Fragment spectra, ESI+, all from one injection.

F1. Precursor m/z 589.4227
83.0863 ... 100 = C6H11+; 81.0704 ... 79 = C6H9+; 69.0706 ... 79 = C5H9+; 95.0859 ... 70 = C7H11+; 50.9434 ... 69; 113.1518 ... 68; 200.0504 ... 62
ID: Tentatively CCCCCCCCCCCCCC(=O)OCC(COP(=O)(O)OC)OC(=O)CCCCCCCCCCCCC or a related isomer (C32H63O8P, [M+H-H2O]+). Confidence 0.63. RT = 19.5 min.
Ranked candidates for C32H63O8P [M+H-H2O]+: CCCCCCCCCCCCCC(=O)OCC(COP(=O)(O)OC)OC(=O)CCCCCCCCCCCCC 0.20 | not listed 0.80

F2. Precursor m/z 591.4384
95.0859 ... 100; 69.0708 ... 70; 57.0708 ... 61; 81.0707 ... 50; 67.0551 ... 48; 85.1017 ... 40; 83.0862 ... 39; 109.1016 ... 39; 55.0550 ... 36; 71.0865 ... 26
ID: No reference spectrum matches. No formula scored well. Fragments with one fitting formula: 109.1016 C8H13+, 95.0859 C7H11+, 85.1017 C6H13+, 83.0862 C6H11+, 81.0707 C6H9+. RT = 19.6 min

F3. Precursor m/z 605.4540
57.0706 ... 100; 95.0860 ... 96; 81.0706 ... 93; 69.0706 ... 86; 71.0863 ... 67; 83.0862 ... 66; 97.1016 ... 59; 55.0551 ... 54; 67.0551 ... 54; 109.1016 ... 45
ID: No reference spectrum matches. No formula scored well. Fragments with one fitting formula: 109.1016 C8H13+, 97.1016 C7H13+, 95.0860 C7H11+, 83.0862 C6H11+, 81.0706 C6H9+, 69.0706 C5H9+. RT = 19.8 min

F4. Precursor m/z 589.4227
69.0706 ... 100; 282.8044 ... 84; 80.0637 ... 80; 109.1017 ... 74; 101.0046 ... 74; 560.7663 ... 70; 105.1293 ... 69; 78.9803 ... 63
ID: Tentatively the lipid PA 29:0 (C32H63O8P, [M+H-H2O]+). RT = 20.1 min

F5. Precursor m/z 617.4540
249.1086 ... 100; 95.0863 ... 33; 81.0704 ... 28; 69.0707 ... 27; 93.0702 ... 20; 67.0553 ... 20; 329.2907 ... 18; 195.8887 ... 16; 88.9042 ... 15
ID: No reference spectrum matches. No formula scored well. Fragments with one fitting formula: 95.0863 C7H11+, 93.0702 C7H9+, 81.0704 C6H9+. RT = 20.1 min

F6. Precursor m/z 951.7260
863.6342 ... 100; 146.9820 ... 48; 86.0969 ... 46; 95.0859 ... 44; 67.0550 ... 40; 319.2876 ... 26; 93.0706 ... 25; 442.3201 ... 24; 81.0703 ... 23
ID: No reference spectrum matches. No formula scored well. Fragments with one fitting formula: 95.0859 C7H11+, 93.0706 C7H9+, 86.0969 C5H12N+, 81.0703 C6H9+. Commonly read as 86.0969 (leucine or isoleucine immonium), though other structures fit. RT = 20.3 min

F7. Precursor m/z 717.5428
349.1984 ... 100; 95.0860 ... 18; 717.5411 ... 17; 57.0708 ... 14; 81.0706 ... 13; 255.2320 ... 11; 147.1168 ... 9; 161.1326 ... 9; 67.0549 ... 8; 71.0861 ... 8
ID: Ion formula probably C45H74NaO5+. RT = 20.5 min

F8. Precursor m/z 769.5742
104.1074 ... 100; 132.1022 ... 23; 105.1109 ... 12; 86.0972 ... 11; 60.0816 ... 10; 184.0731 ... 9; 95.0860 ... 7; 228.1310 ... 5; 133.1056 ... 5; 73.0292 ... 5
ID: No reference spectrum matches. No formula scored well. Fragments with one fitting formula: 132.1022 C6H14NO2+, 104.1074 C5H14NO+, 95.0860 C7H11+, 86.0972 C5H12N+. Commonly read as 104.1074 (choline), though other structures fit. RT = 20.5 min

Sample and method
Source: Homo sapiens
MS platform: Q Exactive Plus
Study design: Blood plasma lipid extracts from lean non-diabetic, obese non-diabetic and obese type 2 diabetic individuals were profiled to identify and quantify oxidized complex lipids (epilipidome). The design compares three phenotype groups with about 50 individuals each.
Extract: MTBE/methanol
Material: blood plasma
Clinical group: lean, no diabetes
Study: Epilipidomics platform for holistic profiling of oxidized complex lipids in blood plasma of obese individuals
